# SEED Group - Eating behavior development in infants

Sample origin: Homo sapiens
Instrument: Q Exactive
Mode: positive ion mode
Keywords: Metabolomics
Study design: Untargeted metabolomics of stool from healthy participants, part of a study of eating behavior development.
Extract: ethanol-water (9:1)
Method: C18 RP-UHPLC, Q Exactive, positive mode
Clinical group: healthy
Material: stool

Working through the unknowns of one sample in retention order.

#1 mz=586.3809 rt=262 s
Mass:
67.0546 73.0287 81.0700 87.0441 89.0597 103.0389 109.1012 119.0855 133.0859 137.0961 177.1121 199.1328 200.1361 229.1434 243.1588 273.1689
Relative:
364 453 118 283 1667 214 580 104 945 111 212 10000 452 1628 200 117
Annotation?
Ion C27H56NO12+, likely [M+NH4]+ of C27H52O12; structure open. (p = 0.80).
Assigned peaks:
- 229.1434 C12H21O4+
- 199.1328 C11H19O3+
- 109.1012 C8H13+
- 89.0597 C4H9O2+
- 73.0287 C3H5O2+

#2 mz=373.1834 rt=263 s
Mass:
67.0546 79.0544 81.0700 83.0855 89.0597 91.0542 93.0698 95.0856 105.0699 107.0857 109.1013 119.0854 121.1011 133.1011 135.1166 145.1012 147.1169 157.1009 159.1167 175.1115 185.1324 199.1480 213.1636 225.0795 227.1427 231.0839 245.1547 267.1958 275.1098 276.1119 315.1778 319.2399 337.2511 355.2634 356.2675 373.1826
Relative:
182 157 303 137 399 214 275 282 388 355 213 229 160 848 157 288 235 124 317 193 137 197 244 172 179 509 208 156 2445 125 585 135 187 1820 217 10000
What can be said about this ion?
Low-mass fragments fit 159.1167 C12H15+, 157.1009 C12H13+, 147.1169 C11H15+, 145.1012 C11H13+, 135.1166 C10H15+, 121.1011 C9H13+, 119.0854 C9H11+, 109.1013 C8H13+, 107.0857 C8H11+, 105.0699 C8H9+, 95.0856 C7H11+, 93.0698 C7H9+, 91.0542 C7H7+, 89.0597 C4H9O2+, 83.0855 C6H11+, 81.0700 C6H9+, 79.0544 C6H7+, 67.0546 C5H7+.

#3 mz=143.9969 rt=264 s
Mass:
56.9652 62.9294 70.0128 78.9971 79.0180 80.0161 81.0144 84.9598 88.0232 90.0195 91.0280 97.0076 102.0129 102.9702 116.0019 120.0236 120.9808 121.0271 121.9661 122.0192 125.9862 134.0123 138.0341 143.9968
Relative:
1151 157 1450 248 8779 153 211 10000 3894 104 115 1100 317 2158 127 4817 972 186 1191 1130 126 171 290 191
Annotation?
Likely inorganic or metal-containing ion. This scan alone may not settle the call. (p = 0.78)

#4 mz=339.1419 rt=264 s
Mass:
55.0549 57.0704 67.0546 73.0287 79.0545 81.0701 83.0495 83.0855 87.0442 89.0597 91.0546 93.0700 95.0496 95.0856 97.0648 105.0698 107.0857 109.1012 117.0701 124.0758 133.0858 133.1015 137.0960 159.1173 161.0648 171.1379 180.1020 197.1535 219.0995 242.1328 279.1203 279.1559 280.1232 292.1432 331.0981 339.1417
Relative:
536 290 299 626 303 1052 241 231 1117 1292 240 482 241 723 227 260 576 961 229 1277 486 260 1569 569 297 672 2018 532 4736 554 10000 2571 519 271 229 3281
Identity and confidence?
Ion C15H24NaO7+, likely [M+Na]+ of C15H24O7; structure open. (p = 0.89).
Structure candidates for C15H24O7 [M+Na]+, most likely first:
- CC(=O)OCC(OC(C)=O)C1(C)CCC(C(C)OC(C)=O)O1, p=0.09
- CC(=O)OC(C)C1OC(OC(C)=O)C(OC(C)=O)C(C)C1C, p=0.08
- CC(=O)OCC1CC(C)C(OC(C)=O)C(OC(C)=O)C(C)O1, p=0.07
- CCC1OC(COC(C)=O)C(OC(C)=O)C(C)C1OC(C)=O, p=0.04
- something else, p=0.72
Assigned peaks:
- 339.1417 precursor
- 279.1203 C13H20NaO5+
- 219.0995 C11H16NaO3+
- 197.1535 C12H21O2+
- 171.1379 C10H19O2+
- 159.1173 C12H15+
- 137.0960 C9H13O+
- 109.1012 C8H13+
- 107.0857 C8H11+
- 95.0856 C7H11+
- 93.0700 C7H9+
- 89.0597 C4H9O2+
- 87.0442 C4H7O2+
- 81.0701 C6H9+
- 73.0287 C3H5O2+
- 55.0549 C4H7+

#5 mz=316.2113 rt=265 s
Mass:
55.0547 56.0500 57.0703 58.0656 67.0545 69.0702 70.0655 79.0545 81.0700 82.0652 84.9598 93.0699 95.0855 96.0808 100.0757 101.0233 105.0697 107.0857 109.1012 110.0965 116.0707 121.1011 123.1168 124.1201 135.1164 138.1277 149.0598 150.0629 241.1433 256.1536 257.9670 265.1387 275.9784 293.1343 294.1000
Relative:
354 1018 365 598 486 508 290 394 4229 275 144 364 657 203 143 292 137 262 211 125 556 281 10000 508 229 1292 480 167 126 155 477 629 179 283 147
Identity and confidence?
Ion C16H30NO5+, likely [M+H]+ of C16H29NO5; structure open. (p = 0.84).
Structure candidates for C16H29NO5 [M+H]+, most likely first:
- CCCON1C(C)(C)CC(OC(=O)CCC(=O)O)CC1(C)C, p=0.26
- CCCCC(C(=O)O)C(=O)OC1CC(C)(C)N(O)C(C)(C)C1, p=0.03
- something else, p=0.71
Assigned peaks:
- 149.0598 C9H9O2+
- 138.1277 C9H16N+
- 123.1168 C9H15+
- 116.0707 C5H10NO2+
- 95.0855 C7H11+
- 81.0700 C6H9+
- 69.0702 C5H9+
- 67.0545 C5H7+
- 58.0656 C3H8N+
- 56.0500 C3H6N+

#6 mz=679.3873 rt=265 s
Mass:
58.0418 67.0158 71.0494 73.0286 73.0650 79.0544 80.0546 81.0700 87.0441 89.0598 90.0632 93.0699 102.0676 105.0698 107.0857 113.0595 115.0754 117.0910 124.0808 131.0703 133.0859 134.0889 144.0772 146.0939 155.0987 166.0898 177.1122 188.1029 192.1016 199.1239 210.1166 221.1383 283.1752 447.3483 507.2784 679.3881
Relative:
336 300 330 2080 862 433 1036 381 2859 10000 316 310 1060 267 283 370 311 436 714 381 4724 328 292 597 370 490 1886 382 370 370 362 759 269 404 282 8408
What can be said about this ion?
Tentative composition C31H60NaO14+. This ion alone may not settle the call. (p = 0.77).
Assigned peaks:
- 679.3881 precursor
- 447.3483 C28H47O4+
- 221.1383 C10H21O5+
- 177.1122 C8H17O4+
- 117.0910 C6H13O2+
- 89.0598 C4H9O2+
- 87.0441 C4H7O2+
- 79.0544 C6H7+
- 73.0650 C4H9O+
- 73.0286 C3H5O2+

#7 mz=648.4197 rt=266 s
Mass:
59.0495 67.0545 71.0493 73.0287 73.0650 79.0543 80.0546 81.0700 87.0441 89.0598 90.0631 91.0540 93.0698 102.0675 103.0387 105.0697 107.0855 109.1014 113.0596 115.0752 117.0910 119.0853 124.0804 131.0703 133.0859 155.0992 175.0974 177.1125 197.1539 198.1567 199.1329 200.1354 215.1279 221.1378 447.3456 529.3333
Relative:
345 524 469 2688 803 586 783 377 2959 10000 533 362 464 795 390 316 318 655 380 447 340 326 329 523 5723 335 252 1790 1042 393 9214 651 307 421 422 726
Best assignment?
Candidate ion formulas, none certain: C35H58N3O8+, score 0.10. Low-mass fragments fit 131.0703 C6H11O3+, 109.1014 C8H13+, 89.0598 C4H9O2+, 87.0441 C4H7O2+, 79.0543 C6H7+, 73.0650 C4H9O+, 73.0287 C3H5O2+, 67.0545 C5H7+.

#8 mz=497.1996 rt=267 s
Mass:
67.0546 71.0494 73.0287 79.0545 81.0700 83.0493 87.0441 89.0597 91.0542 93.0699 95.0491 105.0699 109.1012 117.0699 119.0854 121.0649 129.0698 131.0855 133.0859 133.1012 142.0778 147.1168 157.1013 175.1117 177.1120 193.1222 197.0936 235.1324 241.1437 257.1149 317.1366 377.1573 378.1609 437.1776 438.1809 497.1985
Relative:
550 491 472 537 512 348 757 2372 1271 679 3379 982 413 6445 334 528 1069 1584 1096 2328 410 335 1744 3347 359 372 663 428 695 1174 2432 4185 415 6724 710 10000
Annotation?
Ion C22H34NaO11+, likely [M+Na]+ of C22H34O11; structure open. (p = 0.80).
Assigned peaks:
- 497.1985 precursor
- 437.1776 C20H30NaO9+
- 377.1573 C18H26NaO7+
- 317.1366 C16H22NaO5+
- 257.1149 C14H18NaO3+
- 241.1437 C13H21O4+
- 235.1324 C14H19O3+
- 197.0936 C12H14NaO+
- 193.1222 C12H17O2+
- 177.1120 C8H17O4+
- 175.1117 C12H15O+
- 157.1013 C12H13+
- 147.1168 C11H15+
- 131.0855 C10H11+
- 129.0698 C10H9+
- 121.0649 C8H9O+
- 119.0854 C9H11+
- 117.0699 C9H9+
- 109.1012 C8H13+
- 105.0699 C8H9+
- 95.0491 C6H7O+
- 93.0699 C7H9+
- 91.0542 C7H7+
- 89.0597 C4H9O2+
- 87.0441 C4H7O2+
- 83.0493 C5H7O+
- 81.0700 C6H9+
- 79.0545 C6H7+
- 73.0287 C3H5O2+
- 71.0494 C4H7O+
- 67.0546 C5H7+
